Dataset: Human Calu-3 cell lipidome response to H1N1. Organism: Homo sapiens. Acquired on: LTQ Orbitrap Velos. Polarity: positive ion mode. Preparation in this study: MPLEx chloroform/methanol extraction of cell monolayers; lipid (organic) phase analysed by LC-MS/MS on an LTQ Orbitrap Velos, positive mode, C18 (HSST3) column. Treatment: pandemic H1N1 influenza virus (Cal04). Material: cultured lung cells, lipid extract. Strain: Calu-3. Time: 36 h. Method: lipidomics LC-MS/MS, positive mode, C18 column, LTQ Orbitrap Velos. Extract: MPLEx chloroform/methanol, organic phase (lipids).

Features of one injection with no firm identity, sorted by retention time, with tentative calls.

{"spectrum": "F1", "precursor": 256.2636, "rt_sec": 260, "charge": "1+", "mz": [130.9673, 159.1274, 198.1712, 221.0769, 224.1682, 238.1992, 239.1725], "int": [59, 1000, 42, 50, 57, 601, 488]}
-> Tentative composition C16H34NO+. Some main peaks are unassigned, so the spectrum may be mixed.

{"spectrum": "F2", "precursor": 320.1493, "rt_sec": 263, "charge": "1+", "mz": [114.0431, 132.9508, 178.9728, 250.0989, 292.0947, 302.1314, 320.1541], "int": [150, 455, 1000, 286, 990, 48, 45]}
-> Ion formula C17H22NO5+; adduct and structure open. A better scan would help confirm this. Some main peaks are unassigned, so the spectrum may be mixed.

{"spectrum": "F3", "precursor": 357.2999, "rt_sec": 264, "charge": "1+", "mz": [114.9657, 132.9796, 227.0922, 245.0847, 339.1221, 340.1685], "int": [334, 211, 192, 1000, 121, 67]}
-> Tentative composition C21H41O4+. A better scan would help confirm this. Some main peaks are unassigned, so the spectrum may be mixed.

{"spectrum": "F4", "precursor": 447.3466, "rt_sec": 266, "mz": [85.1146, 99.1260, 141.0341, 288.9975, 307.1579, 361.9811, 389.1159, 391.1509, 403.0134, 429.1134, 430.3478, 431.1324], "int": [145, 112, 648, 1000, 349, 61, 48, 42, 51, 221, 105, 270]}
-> Tentative composition C28H47O4+. Some main peaks are unassigned, so the spectrum may be mixed.

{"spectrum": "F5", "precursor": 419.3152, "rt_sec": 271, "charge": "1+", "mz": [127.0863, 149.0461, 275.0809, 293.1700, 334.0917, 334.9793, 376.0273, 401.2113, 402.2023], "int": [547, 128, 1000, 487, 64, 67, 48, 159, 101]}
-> Tentative composition C26H43O4+. A better scan would help confirm this. Some main peaks are unassigned, so the spectrum may be mixed.

{"spectrum": "F6", "precursor": 360.1415, "rt_sec": 271, "charge": "1+", "mz": [128.9533, 136.0732, 247.0572, 270.2058, 290.1074], "int": [46, 372, 1000, 42, 349], "ion": ["", "C6H11NNaO+", "C11H12NaO5+", "", ""]}
-> Ion C17H23NNaO6+, likely [M+Na]+ of C17H23NO6; structure open. (p = 0.75).
Chance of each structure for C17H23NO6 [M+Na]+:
COc1cc(C=CC(=O)O)cc(OC)c1OC(=O)CCCCCN (in silico) 0.16
other 0.84

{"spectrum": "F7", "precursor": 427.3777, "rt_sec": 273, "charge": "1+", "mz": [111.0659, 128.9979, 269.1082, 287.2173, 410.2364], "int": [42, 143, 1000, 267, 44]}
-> Ion formula C26H51O4+; adduct and structure open. A better scan would help confirm this. Some main peaks are unassigned, so the spectrum may be mixed.

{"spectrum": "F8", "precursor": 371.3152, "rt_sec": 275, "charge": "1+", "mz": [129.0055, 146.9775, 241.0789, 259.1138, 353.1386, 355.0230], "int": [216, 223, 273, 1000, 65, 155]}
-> Ion formula C22H43O4+; adduct and structure open. A better scan would help confirm this. Some main peaks are unassigned, so the spectrum may be mixed.

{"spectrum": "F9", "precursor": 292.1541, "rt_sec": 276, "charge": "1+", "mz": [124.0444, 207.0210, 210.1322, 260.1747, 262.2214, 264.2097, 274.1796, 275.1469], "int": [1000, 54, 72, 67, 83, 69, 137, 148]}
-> Tentative composition C16H22NO4+. Some main peaks are unassigned, so the spectrum may be mixed.

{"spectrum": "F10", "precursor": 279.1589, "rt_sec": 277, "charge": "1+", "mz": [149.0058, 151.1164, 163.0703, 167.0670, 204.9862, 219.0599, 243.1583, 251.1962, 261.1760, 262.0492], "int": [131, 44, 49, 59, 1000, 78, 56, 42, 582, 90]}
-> Ion formula C16H23O4+; adduct and structure open. A better scan would help confirm this. Some main peaks are unassigned, so the spectrum may be mixed.

{"spectrum": "F11", "precursor": 906.4830, "rt_sec": 280, "charge": "1+", "mz": [653.5307, 671.4165, 689.3917, 707.4265, 725.4702, 743.3645, 744.0903, 888.4111], "int": [47, 59, 107, 108, 139, 1000, 42, 91], "ion": ["", "C39H59O9+", "", "C46H59O6+", "", "C40H55O13+", "", ""]}
-> Tentatively Amphotericin B, CC1C=CC=CC=CC=CC=CC=CC=CC(OC2OC(C)C(O)C(N)C2O)CC2OC(O)(CC(O)CC(O)C(O)CCC(O)CC(O)CC(=O)OC(C)C(C)C1O)CC(O)C2C(=O)O (C47H73NO17, [M+H-H2O]+). A better scan would help confirm this. (p = 0.52).
Chance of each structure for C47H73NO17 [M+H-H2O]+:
Amphotericin B, CC1C=CC=CC=CC=CC=CC=CC=CC(OC2OC(C)C(O)C(N)C2O)CC2OC(O)(CC(O)CC(O)C(O)CCC(O)CC(O)CC(=O)OC(C)C(C)C1O)CC(O)C2C(=O)O 0.52
CC1C=CC=CC=CC=CC=CC=CC=CC(OC2OC(C)C(O)C(N)C2O)CC2OC(O)(CC(O)C(O)CCC(O)CC(O)CC(O)CC(=O)OC(C)C(C)C1O)CC(O)C2C(=O)O 0.03
other 0.45

{"spectrum": "F12", "precursor": 924.4939, "rt_sec": 281, "charge": "1+", "mz": [596.0100, 687.8052, 743.6024, 820.3591, 838.5187, 839.4596, 880.8821, 888.4633, 894.6849, 904.4338, 906.4618, 907.4307, 912.3557, 917.4421], "int": [48, 41, 70, 45, 129, 104, 87, 101, 43, 47, 1000, 74, 46, 45], "ion": ["", "", "", "", "", "", "", "", "", "", "C47H70O17+•", "", "", ""]}
-> Tentative composition C47H74NO17+. (p = 0.68)

{"spectrum": "F13", "precursor": 232.1542, "rt_sec": 281, "charge": "1+", "mz": [91.0541, 98.0600, 107.0702, 129.0706, 143.1065, 157.1005, 158.0961, 170.1173, 173.0956, 174.1273, 194.1171, 200.1064, 214.1211, 214.1793, 219.0627], "int": [125, 526, 703, 114, 186, 353, 261, 1000, 240, 374, 199, 575, 117, 120, 50], "ion": ["C7H7+", "C5H8NO+", "C4H11O3+", "C10H9+", "C8H15O2+", "", "", "C9H16NO2+", "", "", "", "", "", "", ""]}
-> Ion formula C11H22NO4+; adduct and structure open. A better scan would help confirm this. (p = 0.92)

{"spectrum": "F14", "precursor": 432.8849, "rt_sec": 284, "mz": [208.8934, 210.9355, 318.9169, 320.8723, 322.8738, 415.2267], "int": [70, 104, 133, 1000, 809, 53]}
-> Reads as inorganic or metal-containing ion. A better scan would help confirm this. (p = 0.78)

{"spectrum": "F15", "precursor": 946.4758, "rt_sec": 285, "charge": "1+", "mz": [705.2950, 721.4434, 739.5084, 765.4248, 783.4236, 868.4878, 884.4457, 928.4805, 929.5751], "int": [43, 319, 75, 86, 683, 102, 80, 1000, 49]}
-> Ion formula C47H73NNaO17+; adduct and structure open. A better scan would help confirm this.

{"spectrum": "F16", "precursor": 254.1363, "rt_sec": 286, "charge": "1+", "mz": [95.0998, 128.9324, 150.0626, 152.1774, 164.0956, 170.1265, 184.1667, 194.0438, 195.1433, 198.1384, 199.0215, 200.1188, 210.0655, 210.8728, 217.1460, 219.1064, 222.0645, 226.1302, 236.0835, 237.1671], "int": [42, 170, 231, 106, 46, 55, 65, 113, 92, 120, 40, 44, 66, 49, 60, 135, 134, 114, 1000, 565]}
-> Tentative composition C11H21NNaO4+. This ion alone may not settle the call. Some main peaks are unassigned, so the spectrum may be mixed.

{"spectrum": "F17", "precursor": 428.8913, "rt_sec": 287, "mz": [98.9841, 149.0446, 208.9527, 318.9214, 341.0173, 359.0272], "int": [1000, 40, 668, 136, 83, 117], "ion": ["", "", "C3H8Cl2O4P+", "", "", ""]}
-> [M+H]+ of C9H15Cl6O4P; probably Tris(1,3-dichloro-2-propyl) phosphate, O=P(OC(CCl)CCl)(OC(CCl)CCl)OC(CCl)CCl or a near isomer. Class: Organic phosphoric acids and derivatives. (p = 0.77).
Chance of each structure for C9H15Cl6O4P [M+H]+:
Tris(1,3-dichloro-2-propyl) phosphate, O=P(OC(CCl)CCl)(OC(CCl)CCl)OC(CCl)CCl 0.40
other 0.60

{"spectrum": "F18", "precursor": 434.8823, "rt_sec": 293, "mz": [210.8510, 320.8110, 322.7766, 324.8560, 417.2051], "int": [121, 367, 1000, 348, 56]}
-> Reads as inorganic or metal-containing ion. A better scan would help confirm this. (p = 0.78)

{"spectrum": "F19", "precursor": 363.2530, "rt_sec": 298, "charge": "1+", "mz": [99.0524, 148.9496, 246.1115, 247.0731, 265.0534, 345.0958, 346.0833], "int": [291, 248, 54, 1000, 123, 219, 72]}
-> Tentative composition C22H35O4+. A better scan would help confirm this. Some main peaks are unassigned, so the spectrum may be mixed.
